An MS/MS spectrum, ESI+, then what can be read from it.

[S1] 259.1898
92.127;3%
187.148;4%
192.244;6%
205.158;10% "C14H21O+ loss of 3 H2O"
218.096;4%
223.169;100% "C14H23O2+ loss of 2 H2O"
241.180;38% "C14H25O3+ loss of H2O"
242.096;3%
244.100;7%
Call: Tentatively Tetradecanedioic acid, O=C(O)CCCCCCCCCCCCC(=O)O or a related isomer (C14H26O4, [M+H]+). Retention time: 7.2 min.
Possible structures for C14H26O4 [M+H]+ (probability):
Tetradecanedioic acid, O=C(O)CCCCCCCCCCCCC(=O)O 0.32
14-hydroxy-11-oxotetradecanoic acid, O=C(O)CCCCCCCCCC(=O)CCCO 0.03
not listed 0.65

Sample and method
Organism or sample type: Homo sapiens
MS platform: LTQ Orbitrap
Treatment: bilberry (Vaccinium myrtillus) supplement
Material: urine
Time: 0 min
Method: positive ionization, DDA, LTQ Orbitrap
Dataset: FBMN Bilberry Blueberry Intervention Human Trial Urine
